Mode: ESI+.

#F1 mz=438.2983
81.070  6 = C6H9+, 109.102  6, 121.100  6
125.002  7, 140.069  34, 142.072  6
143.090  7, 159.077  11, 171.031  7
173.129  6, 177.164  8 = C13H21+, 196.115  7
202.166  6, 215.053  6, 225.163  6 = C17H21+
266.285  100 = C18H36N+ (C3H9O6P lost), 267.290  23, 284.300  16
288.968  6, 337.201  17, 402.202  6
420.197  6
-> Ion formula probably C21H45NO6P+. (p = 0.82). RT 6.7 min.

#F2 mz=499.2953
196.112  100 = C14H14N+, 197.114  16, 210.128  86 = C15H16N+
211.131  14, 212.138  4, 224.144  5 = C16H18N+
247.204  4, 497.279  6, 497.358  5
499.290  9 = precursor
-> Ion formula probably C32H39N2O3+. (p = 0.71). RT 7.0 min.
Candidates for C32H38N2O3 [M+H]+, with the chance of each: COC(=O)CCc1cccc(N(Cc2ccc(-c3ccc(N(C)C)cc3)cc2)C(=O)C2CCCCC2)c1, p=0.26 | none of these, p=0.74

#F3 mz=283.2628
81.071  11, 83.088  16, 91.055  15 = C7H7+ (C11H28O2 lost)
93.071  76 = C7H9+ (C11H26O2 lost), 95.087  53, 97.066  51 = C6H9O+ (C12H26O lost)
97.103  20, 101.059  16 = C5H9O2+ (C13H26 lost), 107.086  100 = C8H11+ (C10H24O2 lost)
109.101  52 = C8H13+ (C10H22O2 lost), 111.081  70 = C7H11O+ (C11H24O lost), 121.101  80 = C9H13+ (C9H22O2 lost)
123.119  12, 125.096  33 = C8H13O+ (C10H22O lost), 135.117  92 = C10H15+ (C8H20O2 lost)
136.120  20, 139.112  37 = C9H15O+ (C9H20O lost), 149.133  59 = C11H17+ (C7H18O2 lost)
153.127  21 = C10H17O+ (C8H18O lost), 163.149  32, 177.166  12
247.242  24 = C18H31+ (2 H2O lost)
-> Likely formula C18H34O2 ([M+H]+, ion C18H35O2+). Class: Fatty Acyls. (p = 0.87). RT 7.1 min.

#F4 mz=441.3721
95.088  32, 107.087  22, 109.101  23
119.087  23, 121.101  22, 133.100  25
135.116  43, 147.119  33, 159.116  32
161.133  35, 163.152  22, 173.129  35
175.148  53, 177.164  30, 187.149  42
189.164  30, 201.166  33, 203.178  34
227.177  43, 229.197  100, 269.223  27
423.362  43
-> Composition C30H49O2+; not identified further. A better scan would help confirm this. RT 7.2 min.

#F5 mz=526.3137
95.086  9 = C7H11+, 106.049  9 = C3H8NO3+, 119.085  10 = C9H11+
121.103  8, 135.119  9, 155.012  10
161.130  18, 173.019  10, 184.074  53 = C5H15NO4P+
187.148  9 = C14H19+, 201.166  22, 216.185  11
219.174  17 = C15H23O+, 234.205  8 = C12H28NO3+, 341.306  100 = C21H41O3+ (C3H8NO6P lost)
342.304  26, 354.301  26 = C21H40NO3+ (C3H9O6P lost), 481.360  7
482.369  21, 483.236  7, 483.380  8
498.299  9
-> Likely the lipid LPS 18:0 (C24H48NO9P, [M+H]+). (p = 0.76). RT 7.3 min.

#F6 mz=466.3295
196.108  7, 197.113  3, 259.201  5
277.216  3, 294.314  100 = C20H40N+ (C3H9O6P lost), 295.318  21
312.327  21 = C20H42NO+ (C3H7O5P lost), 313.326  5, 348.168  3
392.296  6, 448.312  4
-> Likely the lipid LPE O-18:1 (C23H48NO6P, [M+H]+). A better scan would help confirm this. (p = 0.71). RT 7.3 min.

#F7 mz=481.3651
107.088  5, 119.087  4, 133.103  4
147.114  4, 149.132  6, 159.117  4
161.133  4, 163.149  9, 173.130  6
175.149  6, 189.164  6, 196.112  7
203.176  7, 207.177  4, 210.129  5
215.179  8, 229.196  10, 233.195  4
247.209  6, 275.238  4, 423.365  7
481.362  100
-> Fragments with one fitting formula: 163.149 C12H19+, 161.133 C12H17+, 159.117 C12H15+, 149.132 C11H17+. No confident formula. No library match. RT 7.3 min.

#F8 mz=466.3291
98.104  7, 123.119  7, 133.100  5 = C10H13+
151.074  17, 155.010  15 = C3H8O5P+, 163.071  6
182.095  17 = C6H17NO3P+, 196.110  7 = C7H19NO3P+, 203.179  9 = C15H23+
204.159  5 = C10H22NO3+, 292.957  6, 294.278  6 = C19H36NO+ (C4H13O5P lost)
294.317  100 = C20H40N+ (C3H9O6P lost), 295.318  35, 296.323  6
305.286  5 = C21H37O+ (C2H12NO5P lost), 312.321  24, 313.339  5
314.345  6, 393.292  6, 406.125  6
448.317  8 = C23H47NO5P+ (H2O lost)
-> Likely formula C23H48NO6P ([M+H]+, ion C23H49NO6P+). Class: Glycerophospholipids. (p = 0.71). RT 7.4 min.

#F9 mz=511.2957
196.112  34 = C14H14N+, 197.116  4, 210.128  100 = C15H16N+
211.131  15, 238.159  5 = C17H20N+, 511.296  24 = precursor
-> [M+H]+ of C33H38N2O3; best candidate, uncertain: CCOC(=O)C=Cc1cccc(N(Cc2ccc(-c3ccc(N(C)C)cc3)cc2)C(=O)C2CCCCC2)c1. (p = 0.53). RT 7.4 min.
Candidates for C33H38N2O3 [M+H]+, with the chance of each: CCOC(=O)C=Cc1cccc(N(Cc2ccc(-c3ccc(N(C)C)cc3)cc2)C(=O)C2CCCCC2)c1, p=0.53 | none of these, p=0.47

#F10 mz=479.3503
111.080  9 = C7H11O+, 131.089  14, 159.116  15
161.131  10, 175.149  16, 177.165  30 = C13H21+
187.145  8, 191.180  10 = C14H23+, 201.164  25 = C15H21+
205.157  21 = C12H22NaO+, 215.182  14, 219.174  16 = C15H23O+
225.159  9, 227.178  10, 231.174  8 = C16H23O+
245.188  29 = C15H26NaO+, 246.195  11, 273.220  10 = C17H30NaO+
381.318  9, 421.346  38, 439.355  15
479.349  100 = precursor
-> Ion formula probably C30H48NaO3+. A better scan would help confirm this. (p = 0.75). RT 7.5 min.

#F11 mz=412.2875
83.054  6, 87.027  8, 91.055  4 = C7H7+
95.052  4, 95.090  11, 104.053  68 = C4H10NS+
133.033  100 = C5H9O2S+, 133.985  4, 135.028  4
137.134  8, 147.113  4, 149.013  4
150.059  60 = C5H12NO2S+, 151.063  6, 151.109  5
162.932  4, 210.126  5, 247.927  4
312.181  4, 318.279  14 = C21H36NO+ (C2H6O2S lost), 364.283  42 = C22H38NO3+ (CH4S lost)
365.297  9
-> Tentatively the lipid FA 18:2 amide of methionine (C23H41NO3S, [M+H]+). (p = 0.57). RT 7.7 min.

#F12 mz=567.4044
109.102  20 = C8H13+, 133.101  15 = C10H13+, 135.116  25 = C10H15+
137.130  14, 147.116  20 = C11H15+, 159.117  17 = C12H15+
161.134  31, 163.147  20, 173.132  17 = C13H17+
177.163  27 = C13H21+, 189.163  26 = C14H21+, 191.180  25 = C14H23+
201.164  53 = C15H21+, 202.167  15, 203.180  70 = C15H23+
215.181  25, 217.194  26 = C16H25+, 255.213  17
257.227  23 = C19H29+, 269.228  24, 423.363  100 = C30H47O+ (C6H8O4 lost)
424.366  31
-> Ion formula probably C36H55O5+. (p = 0.88). RT 7.8 min.
Candidates for C36H56O6 [M+H-H2O]+, with the chance of each: CC1=C(O)C(=O)CC(OC2CC(C)(C)CC3C4=CCC5C6(C)CCC(O)C(C)(CO)C6CCC5(C)C4(C)CCC23C)O1, p=0.14 | none of these, p=0.86

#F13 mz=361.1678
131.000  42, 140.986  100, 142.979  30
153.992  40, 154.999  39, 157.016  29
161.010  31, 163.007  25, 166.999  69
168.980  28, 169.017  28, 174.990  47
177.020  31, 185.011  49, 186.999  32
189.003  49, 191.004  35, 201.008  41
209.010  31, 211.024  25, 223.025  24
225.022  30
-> Likely metal adduct ion. (p = 0.82). RT 7.9 min.

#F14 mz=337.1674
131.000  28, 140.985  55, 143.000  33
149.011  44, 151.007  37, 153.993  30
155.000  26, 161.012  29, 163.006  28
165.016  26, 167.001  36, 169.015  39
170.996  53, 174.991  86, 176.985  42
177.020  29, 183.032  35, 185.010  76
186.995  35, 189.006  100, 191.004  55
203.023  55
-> Likely metal adduct ion. A better scan would help confirm this. (p = 0.70). RT 8.0 min.

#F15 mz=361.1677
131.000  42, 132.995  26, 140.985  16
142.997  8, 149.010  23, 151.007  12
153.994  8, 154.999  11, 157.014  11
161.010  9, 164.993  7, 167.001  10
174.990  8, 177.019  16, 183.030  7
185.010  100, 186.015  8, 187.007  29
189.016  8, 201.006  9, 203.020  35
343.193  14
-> Likely metal adduct ion. A better scan would help confirm this. (p = 0.81). RT 8.1 min.

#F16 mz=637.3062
147.117  9 = C11H15+, 239.047  5 = C11H12O4P+, 337.024  46 = C11H15O8P2+
338.027  5, 393.086  46 = C15H23O8P2+, 394.091  6
469.118  11 = C21H27O8P2+ (C12H24 lost), 525.180  47 = C25H35O8P2+ (C8H16 lost), 526.184  11
581.243  100 = C29H43O8P2+ (C4H8 lost), 582.247  30, 583.248  5
637.306  26 = precursor
-> Ion formula probably C33H51O8P2+. (p = 0.58). RT 8.1 min.
Candidates for C33H50O8P2 [M+H]+, with the chance of each: CC(C)(C)c1ccc(OP2(=O)OCC3(CO2)COP(=O)(Oc2ccc(C(C)(C)C)cc2C(C)(C)C)OC3)c(C(C)(C)C)c1, p=0.47 | none of these, p=0.53

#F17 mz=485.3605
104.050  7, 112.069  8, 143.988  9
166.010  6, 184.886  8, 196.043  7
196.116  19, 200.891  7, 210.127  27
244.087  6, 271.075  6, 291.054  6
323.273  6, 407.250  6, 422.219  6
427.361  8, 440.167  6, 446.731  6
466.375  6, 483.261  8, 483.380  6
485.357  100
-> Fragments with one fitting formula: 104.050 C7H6N+. No confident formula. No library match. RT 8.2 min.

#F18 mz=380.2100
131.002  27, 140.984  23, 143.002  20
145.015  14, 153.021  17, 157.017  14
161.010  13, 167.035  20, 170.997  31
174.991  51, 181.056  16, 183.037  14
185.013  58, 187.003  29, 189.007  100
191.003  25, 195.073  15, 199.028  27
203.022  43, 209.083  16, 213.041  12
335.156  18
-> Likely metal adduct ion. (p = 0.60). RT 8.4 min.

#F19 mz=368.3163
84.084  7, 95.050  11, 96.079  6
110.055  8, 110.075  6, 111.044  11 = C6H7O2+
112.078  18, 114.961  6, 121.099  5
122.062  6, 128.073  17, 140.070  100 = C7H10NO2+
141.071  8, 154.088  6, 240.269  7 = C16H34N+ (C6H8O3 lost)
290.266  10, 290.286  9, 291.285  6
306.322  8, 308.294  7 = C20H38NO+ (C2H4O2 lost), 350.308  23
368.318  68 = precursor
-> Ion formula probably C22H42NO3+. A better scan would help confirm this. (p = 0.78). RT 8.4 min.
Candidates for C22H41NO3 [M+H]+, with the chance of each: 3-O-acetylspectaline, CC(=O)CCCCCCCCCCCCC1CCC(OC(C)=O)C(C)N1, p=0.11 | none of these, p=0.89

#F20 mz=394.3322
95.088  8, 106.070  4, 109.105  5
110.059  6, 111.046  6, 112.076  7 = C6H10NO+
122.063  6, 123.045  5 = C7H7O2+, 128.071  33 = C6H10NO2+
133.106  4, 140.072  63 = C7H10NO2+, 141.072  5
162.094  4, 166.087  11, 189.006  6
266.284  7 = C18H36N+ (C6H8O3 lost), 316.300  4 = C22H38N+ (C2H6O3 lost), 332.330  4 = C23H42N+ (CH2O3 lost)
348.333  5, 358.311  4 = C24H40NO+ (2 H2O lost), 376.321  6 = C24H42NO2+ (H2O lost)
394.331  100 = precursor
-> Composition C24H44NO3+; not identified further. A better scan would help confirm this. (p = 0.97). RT 8.5 min.

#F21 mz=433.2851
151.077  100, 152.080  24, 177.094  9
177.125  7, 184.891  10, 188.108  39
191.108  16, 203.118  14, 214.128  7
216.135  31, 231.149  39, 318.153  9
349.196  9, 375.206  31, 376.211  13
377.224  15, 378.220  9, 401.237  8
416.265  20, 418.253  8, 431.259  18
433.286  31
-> Composition C28H37N2O2+; not identified further. A better scan would help confirm this. RT 8.6 min.

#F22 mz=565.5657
123.119  6, 137.060  5 = C8H9O2+, 176.142  5
207.915  5, 211.135  6, 255.152  5
281.296  10 = C18H37N2+, 282.280  90 = C18H36NO+, 283.284  19
289.885  6, 299.304  21, 309.330  24
310.312  100 = C20H40NO+, 311.310  31, 312.247  4
312.317  5, 327.333  16, 386.077  4
466.327  5, 540.645  4, 563.448  4
565.564  6 = precursor
-> [M+H]+ of C36H72N2O2; probably N-[2-(hexadecanoylamino)ethyl]octadecanamide, CCCCCCCCCCCCCCCCCC(=O)NCCNC(=O)CCCCCCCCCCCCCCC or a near isomer. Class: Fatty Acyls. A better scan would help confirm this. (p = 0.74). RT 9.0 min.
Candidates for C36H72N2O2 [M+H]+, with the chance of each: N-[2-(hexadecanoylamino)ethyl]octadecanamide, CCCCCCCCCCCCCCCCCC(=O)NCCNC(=O)CCCCCCCCCCCCCCC, p=0.74 | none of these, p=0.26

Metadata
Sample origin: Mus musculus
Instrument: impact
Study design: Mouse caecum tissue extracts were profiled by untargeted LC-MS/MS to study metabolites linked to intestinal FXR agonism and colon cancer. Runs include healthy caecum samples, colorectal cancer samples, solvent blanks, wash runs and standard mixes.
Extract: methanol-water (1:1)
Health: healthy
Method: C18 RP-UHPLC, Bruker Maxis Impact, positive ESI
Material: caecum tissue
Dataset: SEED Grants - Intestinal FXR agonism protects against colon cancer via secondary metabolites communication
Keywords: SEED Grants, Mouse, GNPS, Metabolomics
